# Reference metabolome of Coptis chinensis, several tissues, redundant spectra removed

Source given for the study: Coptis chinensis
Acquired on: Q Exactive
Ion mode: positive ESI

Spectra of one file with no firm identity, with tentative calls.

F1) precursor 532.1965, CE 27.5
{(294.1122, 100%) (C18H16NO3+);(532.1967, 98%) (C30H30NO8+ (precursor));(338.1283, 15%);(279.0889, 15%) (C17H13NO3+•);(337.1255, 13%);(516.1652, 10%) (C29H26NO8+);(322.1061, 9%);(336.1216, 8%);(502.1489, 7%) (C28H24NO8+);(488.1742, 5%);(517.1690, 5%);(323.1144, 4%);(278.0823, 4%);(498.1559, 4%);(250.0868, 3%);(484.1402, 3%);(321.0972, 2%);(307.0839, 1%)}
-> Ion formula probably C30H30NO8+. (p = 0.65).
Ranked candidates for C30H29NO8 [M+H]+: COc1cc(Cc2nccc3cc(OC)c(OC)cc23)c(C2OC(=O)c3c2ccc(OC)c3OC)cc1OC (0.18) | something else (0.82)

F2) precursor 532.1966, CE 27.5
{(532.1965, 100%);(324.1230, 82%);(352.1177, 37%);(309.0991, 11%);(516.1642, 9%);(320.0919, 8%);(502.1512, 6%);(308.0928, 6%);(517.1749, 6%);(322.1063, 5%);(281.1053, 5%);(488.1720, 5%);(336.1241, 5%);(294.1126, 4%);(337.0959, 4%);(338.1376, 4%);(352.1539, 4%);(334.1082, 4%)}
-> Formula candidates: C30H30NO8+ (97% of fragment height). The first would be C30H29NO8 as [M+H]+. Under C30H30NO8+: assigned ions: 516.1642 C29H26NO8+, 502.1512 C28H24NO8+, 488.1720 C28H26NO7+, 352.1539 C21H22NO4+, 352.1177 C20H18NO5+, 338.1376 C20H20NO4+, 336.1241 C20H18NO4+, 334.1082 C20H16NO4+, 324.1230 C19H18NO4+, 322.1063 C19H16NO4+, 320.0919 C19H14NO4+, 308.0928 C18H14NO4+, 294.1126 C18H16NO3+.

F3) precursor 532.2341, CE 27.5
{(352.1542, 100%) (C21H22NO4+);(336.1219, 60%) (C20H18NO4+);(342.1335, 51%) (C19H20NO5+);(370.1281, 43%) (C20H20NO6+);(337.1301, 39%) (C20H19NO4+•);(322.1069, 22%) (C19H16NO4+);(294.1127, 15%) (C18H16NO3+);(308.1274, 15%) (C19H18NO3+);(320.0883, 13%) (C16H16O7+•);(335.1107, 11%);(321.0935, 9%);(334.1074, 9%) (C20H16NO4+);(352.1180, 7%) (C20H18NO5+);(320.1277, 6%) (C20H18NO3+);(319.0834, 5%);(323.1147, 5%);(458.1235, 5%);(324.1234, 4%) (C19H18NO4+)}
-> Ion formula probably C31H34NO7+. (p = 0.53)

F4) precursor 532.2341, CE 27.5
{(352.1542, 100%) (C21H22NO4+);(336.1219, 60%) (C20H18NO4+);(342.1335, 51%) (C19H20NO5+);(370.1281, 43%) (C20H20NO6+);(337.1301, 39%) (C20H19NO4+•);(322.1069, 22%) (C19H16NO4+);(294.1127, 15%) (C18H16NO3+);(308.1274, 15%) (C19H18NO3+);(320.0883, 13%) (C16H16O7+•);(335.1107, 11%);(321.0935, 9%);(334.1074, 9%) (C20H16NO4+);(352.1180, 7%) (C20H18NO5+);(320.1277, 6%) (C20H18NO3+);(319.0834, 5%);(323.1147, 5%);(458.1235, 5%);(324.1234, 4%) (C19H18NO4+)}
-> Ion formula probably C31H34NO7+. (p = 0.53)

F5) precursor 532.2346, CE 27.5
{(352.1541, 100%) (C21H22NO4+);(337.1303, 34%) (C20H19NO4+•);(336.1226, 30%) (C20H18NO4+);(322.1070, 18%) (C19H16NO4+);(308.1277, 15%) (C19H18NO3+);(294.1124, 13%) (C18H16NO3+);(370.1284, 9%) (C20H20NO6+);(320.1280, 6%) (C20H18NO3+);(320.0913, 5%) (C19H14NO4+);(323.1158, 4%);(355.1050, 3%);(335.2205, 2%);(321.0974, 2%);(317.2110, 2%);(334.1081, 2%);(289.2163, 1%);(271.2045, 1%);(299.2013, 1%)}
-> Ion formula probably C31H34NO7+. (p = 0.53)

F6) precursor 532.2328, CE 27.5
{(352.1543, 100%) (C21H22NO4+);(336.1229, 39%) (C20H18NO4+);(337.1306, 29%) (C20H19NO4+•);(308.1281, 16%) (C19H18NO3+);(322.1071, 7%) (C19H16NO4+);(321.0987, 6%);(320.1283, 4%);(398.1407, 4%);(320.0918, 3%);(292.0970, 2%)}
-> Ion formula probably C31H34NO7+. (p = 0.53)

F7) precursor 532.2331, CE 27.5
{(352.1542, 100%) (C21H22NO4+);(337.1306, 32%) (C20H19NO4+•);(322.1074, 25%) (C19H16NO4+);(336.1228, 20%) (C20H18NO4+);(294.1124, 17%) (C18H16NO3+);(308.1273, 11%) (C19H18NO3+);(176.0710, 4%) (C10H10NO2+);(320.1248, 2%);(323.1138, 1%)}
-> Ion formula probably C31H34NO7+. (p = 0.53)

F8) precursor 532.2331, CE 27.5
{(352.1542, 100%) (C21H22NO4+);(337.1308, 33%) (C20H19NO4+•);(336.1229, 20%) (C20H18NO4+);(308.1278, 12%) (C19H18NO3+);(322.1076, 8%) (C19H16NO4+);(294.1121, 3%);(320.1284, 3%);(320.0915, 1%)}
-> Ion formula probably C31H34NO7+. (p = 0.53)

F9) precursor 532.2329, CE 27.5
{(352.1542, 100%) (C21H22NO4+);(337.1307, 32%) (C20H19NO4+•);(322.1073, 25%) (C19H16NO4+);(294.1125, 20%) (C18H16NO3+);(336.1227, 18%) (C20H18NO4+);(308.1278, 13%) (C19H18NO3+);(320.1280, 4%);(320.0918, 2%);(334.1051, 2%);(323.1145, 1%);(307.0847, 1%);(324.1231, 1%)}
-> Ion formula probably C31H34NO7+. (p = 0.53)

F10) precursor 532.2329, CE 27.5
{(352.1544, 100%) (C21H22NO4+);(337.1307, 30%) (C20H19NO4+•);(336.1229, 23%) (C20H18NO4+);(308.1280, 15%) (C19H18NO3+);(322.1068, 7%) (C19H16NO4+);(320.0912, 4%);(320.1287, 3%);(321.0987, 2%)}
-> Ion formula probably C31H34NO7+. (p = 0.53)

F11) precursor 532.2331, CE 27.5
{(352.1543, 100%) (C21H22NO4+);(336.1230, 45%) (C20H18NO4+);(337.1305, 34%) (C20H19NO4+•);(308.1284, 14%) (C19H18NO3+);(321.0994, 8%);(322.1074, 7%) (C19H16NO4+);(532.2285, 6%) (C31H34NO7+ (precursor));(320.1286, 3%);(320.0913, 3%);(292.0972, 3%)}
-> Ion formula probably C31H34NO7+. (p = 0.53)

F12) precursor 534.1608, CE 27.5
{(354.0971, 100%) (C19H16NO6+);(372.1073, 61%) (C19H18NO7+);(534.1630, 11%) (C25H28NO12+ (precursor));(339.0735, 9%);(165.0549, 9%) (C9H9O3+);(326.1019, 8%) (C18H16NO5+);(162.0551, 6%) (C9H8NO2+);(372.1423, 3%);(295.0832, 3%);(188.0709, 2%);(310.0713, 2%);(282.1126, 1%);(190.0865, 1%);(296.0594, 1%)}
-> Ion C25H28NO12+, likely [M+H]+ of C25H27NO12; structure open. (p = 0.88)

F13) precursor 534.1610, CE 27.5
{(354.0974, 100%) (C19H16NO6+);(372.1078, 55%) (C19H18NO7+);(534.1595, 13%) (C25H28NO12+ (precursor));(339.0739, 10%) (C18H13NO6+•);(326.1024, 9%) (C18H16NO5+);(165.0547, 6%) (C9H9O3+);(162.0549, 6%) (C9H8NO2+);(107.0496, 6%) (C7H7O+);(310.0705, 3%);(295.0833, 3%);(175.0754, 2%);(269.1186, 2%);(282.1128, 2%);(137.0596, 2%);(311.0783, 2%);(324.0512, 2%);(336.0879, 1%);(85.0296, 1%)}
-> Ion C25H28NO12+, likely [M+H]+ of C25H27NO12; structure open. (p = 0.88)

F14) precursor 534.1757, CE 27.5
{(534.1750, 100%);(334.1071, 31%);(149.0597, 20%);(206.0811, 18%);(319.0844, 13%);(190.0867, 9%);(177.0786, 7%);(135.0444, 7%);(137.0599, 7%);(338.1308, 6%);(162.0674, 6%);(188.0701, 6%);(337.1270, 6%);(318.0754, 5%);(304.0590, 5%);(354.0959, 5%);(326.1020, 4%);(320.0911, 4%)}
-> Formula candidates: C29H28NO9+ (96% of fragment height). Under C29H28NO9+: fragments: 334.1071 C20H16NO4+, 326.1020 C18H16NO5+, 320.0911 C19H14NO4+, 318.0754 C19H12NO4+, 206.0811 C11H12NO3+, 190.0867 C11H12NO2+, 188.0701 C11H10NO2+, 149.0597 C9H9O2+, 137.0599 C8H9O2+, 135.0444 C8H7O2+.

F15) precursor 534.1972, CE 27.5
{(534.1973, 100%) (C26H32NO11+ (precursor));(372.1443, 48%) (C20H22NO6+);(139.0390, 27%) (C7H7O3+);(188.0705, 19%) (C11H10NO2+);(83.0498, 16%) (C5H7O+);(165.0546, 15%) (C9H9O3+);(190.0862, 15%) (C11H12NO2+);(206.0812, 13%) (C11H12NO3+);(301.0915, 12%) (C13H17O8+);(354.1340, 10%) (C20H20NO5+);(111.0447, 9%) (C6H7O2+);(69.0343, 9%) (C4H5O+);(85.0293, 9%) (C4H5O2+);(319.1031, 9%) (C13H19O9+);(149.0595, 8%) (C9H9O2+);(291.0665, 7%) (C18H11O4+);(97.0289, 7%) (C5H5O2+);(157.0495, 7%) (C7H9O4+)}
-> Ion C26H32NO11+, likely [M+H]+ of C26H31NO11; structure open. (p = 0.88)

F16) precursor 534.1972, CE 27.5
{(534.1973, 100%) (C26H32NO11+ (precursor));(372.1443, 48%) (C20H22NO6+);(139.0390, 27%) (C7H7O3+);(188.0705, 19%) (C11H10NO2+);(83.0498, 16%) (C5H7O+);(165.0546, 15%) (C9H9O3+);(190.0862, 15%) (C11H12NO2+);(206.0812, 13%) (C11H12NO3+);(301.0915, 12%) (C13H17O8+);(354.1340, 10%) (C20H20NO5+);(111.0447, 9%) (C6H7O2+);(69.0343, 9%) (C4H5O+);(85.0293, 9%) (C4H5O2+);(319.1031, 9%) (C13H19O9+);(149.0595, 8%) (C9H9O2+);(291.0665, 7%) (C18H11O4+);(97.0289, 7%) (C5H5O2+);(157.0495, 7%) (C7H9O4+)}
-> Ion C26H32NO11+, likely [M+H]+ of C26H31NO11; structure open. (p = 0.88)

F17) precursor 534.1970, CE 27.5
{(534.1970, 100%) (C26H32NO11+ (precursor));(372.1441, 42%) (C20H22NO6+);(188.0706, 22%) (C11H10NO2+);(165.0547, 17%) (C9H9O3+);(190.0861, 14%) (C11H12NO2+);(206.0811, 14%) (C11H12NO3+);(107.0496, 10%) (C7H7O+);(354.1330, 7%) (C20H20NO5+);(85.0290, 7%) (C4H5O2+);(137.0598, 7%) (C8H9O2+);(291.0659, 7%) (C18H11O4+);(149.0595, 6%) (C9H9O2+);(69.0344, 6%) (C4H5O+);(189.0776, 6%);(183.0656, 6%) (C9H11O4+);(269.1174, 5%) (C17H17O3+);(97.0287, 3%) (C5H5O2+);(286.1440, 3%) (C17H20NO3+)}
-> Ion C26H32NO11+, likely [M+H]+ of C26H31NO11; structure open. (p = 0.88)

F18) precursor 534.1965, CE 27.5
{(534.1987, 100%) (C26H32NO11+ (precursor));(207.0652, 81%) (C11H11O4+);(175.0390, 67%) (C10H7O3+);(286.1436, 67%) (C17H20NO3+);(166.0863, 51%) (C9H12NO2+);(190.0863, 49%) (C11H12NO2+);(107.0496, 35%) (C7H7O+);(372.1807, 26%) (C21H26NO5+);(255.1015, 21%) (C16H15O3+);(147.0442, 19%) (C9H7O2+);(208.0972, 14%) (C11H14NO3+);(119.0491, 14%) (C8H7O+);(354.1704, 12%) (C21H24NO4+);(191.0946, 11%) (C11H13NO2+•);(137.0600, 11%) (C8H9O2+);(178.0857, 11%) (C10H12NO2+);(292.1090, 9%) (C19H16O3+•);(161.0602, 9%) (C10H9O2+)}
-> Ion formula probably C26H32NO11+. (p = 0.84)

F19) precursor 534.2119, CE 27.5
{(534.2128, 100%) (C30H32NO8+ (precursor));(338.1384, 58%) (C20H20NO4+);(323.1154, 54%) (C19H17NO4+•);(322.1073, 33%) (C19H16NO4+);(294.1122, 26%) (C18H16NO3+);(336.1229, 14%) (C20H18NO4+);(308.0930, 11%) (C18H14NO4+);(350.1393, 8%) (C21H20NO4+);(306.1131, 6%) (C19H16NO3+);(518.1835, 5%) (C29H28NO8+);(337.1295, 3%) (C17H21O7+);(372.1094, 3%) (C19H18NO7+);(354.0997, 3%);(308.1272, 2%) (C19H18NO3+);(490.1876, 2%) (C28H28NO7+);(318.1130, 2%);(504.1625, 2%);(277.1081, 2%)}
-> Ion C30H32NO8+, likely [M]+ of C30H32NO8; structure open. (p = 0.75)

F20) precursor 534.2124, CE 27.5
{(534.2126, 100%) (C30H32NO8+ (precursor));(338.1383, 54%) (C20H20NO4+);(323.1151, 51%) (C19H17NO4+•);(322.1071, 31%) (C19H16NO4+);(294.1121, 24%) (C18H16NO3+);(308.0919, 13%) (C18H14NO4+);(336.1232, 12%) (C20H18NO4+);(350.1389, 11%) (C21H20NO4+);(306.1122, 6%) (C19H16NO3+);(337.1289, 5%);(518.1826, 4%) (C29H28NO8+);(504.1649, 4%) (C28H26NO8+);(490.1855, 3%) (C28H28NO7+);(308.1280, 2%) (C19H18NO3+);(519.1873, 2%);(321.0983, 2%);(293.1058, 2%);(318.1144, 2%)}
-> Ion C30H32NO8+, likely [M]+ of C30H32NO8; structure open. (p = 0.75)

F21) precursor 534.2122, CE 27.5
{(534.2137, 100%) (C30H32NO8+ (precursor));(323.1151, 35%) (C19H17NO4+•);(338.1385, 35%) (C20H20NO4+);(322.1073, 26%) (C19H16NO4+);(294.1124, 19%) (C18H16NO3+);(336.1228, 18%) (C20H18NO4+);(350.1384, 16%) (C21H20NO4+);(308.0929, 10%) (C18H14NO4+);(518.1837, 8%);(504.1671, 8%) (C28H26NO8+);(490.1888, 6%);(337.1307, 6%) (C20H19NO4+•);(306.1120, 6%) (C19H16NO3+);(519.1906, 4%) (C29H29NO8+•);(308.1295, 4%) (C19H18NO3+);(318.1131, 3%) (C20H16NO3+);(444.1425, 3%);(364.1551, 3%) (C22H22NO4+)}
-> Ion C30H32NO8+, likely [M]+ of C30H32NO8; structure open. (p = 0.74)

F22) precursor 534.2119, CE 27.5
{(534.2125, 100%) (C30H32NO8+ (precursor));(338.1383, 66%) (C20H20NO4+);(323.1150, 65%) (C19H17NO4+•);(322.1071, 37%) (C19H16NO4+);(294.1121, 30%) (C18H16NO3+);(308.0914, 15%) (C18H14NO4+);(336.1228, 9%) (C20H18NO4+);(306.1121, 7%) (C19H16NO3+);(350.1388, 7%) (C21H20NO4+);(293.1052, 2%);(280.0984, 1%);(308.1244, 1%);(334.1080, 1%);(279.0901, 1%);(119.0302, 1%)}
-> Ion C30H32NO8+, likely [M]+ of C30H32NO8; structure open. (p = 0.75)

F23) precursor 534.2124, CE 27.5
{(320.0916, 100%) (C19H14NO4+);(534.2124, 39%) (C30H32NO8+ (precursor));(336.1227, 5%) (C20H18NO4+);(292.0960, 3%);(334.1070, 2%);(322.1075, 1%);(319.0834, 1%)}
-> Ion formula probably C30H32NO8+. (p = 0.85)

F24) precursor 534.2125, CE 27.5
{(320.0918, 100%) (C19H14NO4+);(534.2115, 38%) (C30H32NO8+ (precursor));(292.0964, 4%);(336.1214, 3%)}
-> Ion formula probably C30H32NO8+. Class: Naphthalenes. (p = 0.85)

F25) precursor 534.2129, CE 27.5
{(320.0918, 100%) (C19H14NO4+);(534.2127, 39%) (C30H32NO8+ (precursor));(286.0794, 16%);(285.0757, 9%) (C16H13O5+);(336.1229, 6%) (C20H18NO4+);(292.0972, 3%);(321.0991, 2%);(337.1263, 2%)}
-> Ion formula probably C30H32NO8+. Class: Naphthalenes. (p = 0.85)
